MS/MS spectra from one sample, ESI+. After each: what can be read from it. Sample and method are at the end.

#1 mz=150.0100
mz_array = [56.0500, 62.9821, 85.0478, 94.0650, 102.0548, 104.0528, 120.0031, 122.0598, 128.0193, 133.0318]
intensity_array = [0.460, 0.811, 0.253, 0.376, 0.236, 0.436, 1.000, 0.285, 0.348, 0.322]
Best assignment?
No confident match or formula. Elutes at 0.3 min.

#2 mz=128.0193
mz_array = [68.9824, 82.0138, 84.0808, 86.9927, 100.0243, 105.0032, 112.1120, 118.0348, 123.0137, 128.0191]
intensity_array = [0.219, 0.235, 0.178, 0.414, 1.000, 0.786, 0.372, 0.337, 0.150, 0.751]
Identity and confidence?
Likely magnesium adduct ion: MgC3H6NO3+. Elutes at 0.2 min.

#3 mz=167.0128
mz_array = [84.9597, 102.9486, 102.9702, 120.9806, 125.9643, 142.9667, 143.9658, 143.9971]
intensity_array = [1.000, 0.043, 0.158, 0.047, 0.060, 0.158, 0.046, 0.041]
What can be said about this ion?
Reads as inorganic or metal-containing ion. Elutes at 0.1 min.

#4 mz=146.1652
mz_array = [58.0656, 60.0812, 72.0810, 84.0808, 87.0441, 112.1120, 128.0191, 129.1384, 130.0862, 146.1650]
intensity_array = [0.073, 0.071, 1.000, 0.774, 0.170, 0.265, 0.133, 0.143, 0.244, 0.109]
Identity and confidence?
Likely spermidine, NCCCCNCCCN (C7H19N3, [M+H]+). Some main peaks are unassigned, so the spectrum may be mixed. Elutes at 0.2 min.

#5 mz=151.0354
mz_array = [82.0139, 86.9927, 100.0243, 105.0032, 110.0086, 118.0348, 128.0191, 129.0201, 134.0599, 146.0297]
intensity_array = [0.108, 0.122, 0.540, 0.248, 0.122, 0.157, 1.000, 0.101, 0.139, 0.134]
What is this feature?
Likely magnesium adduct ion: MgC5H7N2O2+. Elutes at 0.2 min.

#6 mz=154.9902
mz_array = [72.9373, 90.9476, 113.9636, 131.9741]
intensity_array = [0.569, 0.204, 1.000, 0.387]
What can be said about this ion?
Reads as inorganic or metal-containing ion. Elutes at 0.1 min.

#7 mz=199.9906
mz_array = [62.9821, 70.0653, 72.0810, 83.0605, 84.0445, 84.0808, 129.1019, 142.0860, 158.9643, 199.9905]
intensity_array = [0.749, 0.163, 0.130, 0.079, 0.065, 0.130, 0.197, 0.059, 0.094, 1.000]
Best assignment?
Likely salt cluster ion: C4H3NO2F3Na2+. Elutes at 0.3 min.

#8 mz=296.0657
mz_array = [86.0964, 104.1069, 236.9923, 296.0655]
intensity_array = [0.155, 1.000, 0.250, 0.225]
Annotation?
Likely Glycero-3-phosphocholine, C[N+](C)(C)CCOP(=O)([O-])OCC(O)CO (C8H20NO6P, [M+K]+). Class: Glycerophospholipids. Elutes at 0.3 min.
Candidates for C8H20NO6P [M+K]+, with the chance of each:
  Glycero-3-phosphocholine, C[N+](C)(C)CCOP(=O)([O-])OCC(O)CO (87%)
  not listed (13%)
Peak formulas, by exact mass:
  86.0964 C5H12N+
  104.1069 C5H14NO+ choline
  236.9923 C5H11KO6P+
  296.0655 C8H20KNO6P+ (precursor)

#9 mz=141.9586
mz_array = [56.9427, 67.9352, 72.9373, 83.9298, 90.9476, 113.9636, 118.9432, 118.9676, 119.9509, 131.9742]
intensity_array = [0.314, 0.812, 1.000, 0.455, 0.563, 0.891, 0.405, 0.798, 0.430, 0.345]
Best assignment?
Reads as inorganic or metal-containing ion. Elutes at 0.0 min.

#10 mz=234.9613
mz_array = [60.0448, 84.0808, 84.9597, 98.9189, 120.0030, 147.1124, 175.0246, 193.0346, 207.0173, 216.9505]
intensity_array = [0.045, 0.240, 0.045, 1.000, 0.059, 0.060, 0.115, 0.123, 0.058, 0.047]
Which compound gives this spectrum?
Reads as inorganic or metal-containing ion. This scan alone may not settle the call. Elutes at 0.2 min.

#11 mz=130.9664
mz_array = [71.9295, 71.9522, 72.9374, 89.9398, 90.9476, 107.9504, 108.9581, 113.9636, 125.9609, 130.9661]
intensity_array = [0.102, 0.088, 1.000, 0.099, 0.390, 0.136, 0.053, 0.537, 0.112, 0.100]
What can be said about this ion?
Reads as inorganic or metal-containing ion. Elutes at 0.1 min.

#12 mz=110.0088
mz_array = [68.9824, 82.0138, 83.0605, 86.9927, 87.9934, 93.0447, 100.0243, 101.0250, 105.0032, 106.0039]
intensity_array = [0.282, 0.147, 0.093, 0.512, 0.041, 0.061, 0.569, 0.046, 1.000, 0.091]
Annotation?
Likely magnesium adduct ion: MgC3H4NO2+. Elutes at 0.2 min.

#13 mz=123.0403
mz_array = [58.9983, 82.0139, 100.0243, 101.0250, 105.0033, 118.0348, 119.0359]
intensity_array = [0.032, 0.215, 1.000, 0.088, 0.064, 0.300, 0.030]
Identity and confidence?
Likely magnesium adduct ion: MgC4H7N2O+. Elutes at 0.2 min.

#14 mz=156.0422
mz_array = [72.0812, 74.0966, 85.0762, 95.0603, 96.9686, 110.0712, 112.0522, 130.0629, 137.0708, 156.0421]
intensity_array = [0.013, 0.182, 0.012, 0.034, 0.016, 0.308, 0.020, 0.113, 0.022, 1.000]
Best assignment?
Reads as inorganic or metal-containing ion. This scan alone may not settle the call. Elutes at 0.2 min.

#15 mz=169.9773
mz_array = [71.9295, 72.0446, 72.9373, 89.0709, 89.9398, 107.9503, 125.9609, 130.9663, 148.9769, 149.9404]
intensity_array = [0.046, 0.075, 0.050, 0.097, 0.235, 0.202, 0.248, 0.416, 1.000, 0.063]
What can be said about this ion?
Reads as inorganic or metal-containing ion. Elutes at 0.1 min.

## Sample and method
Sample origin: Rattus
Mass spectrometer: Q Exactive
Preparation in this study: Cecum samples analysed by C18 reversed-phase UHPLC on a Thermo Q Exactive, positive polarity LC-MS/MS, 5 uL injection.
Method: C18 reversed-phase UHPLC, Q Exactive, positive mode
Material: cecum
Data set: SEED - Rat Cecum
Keywords: SEED, CMI, rat, cecum
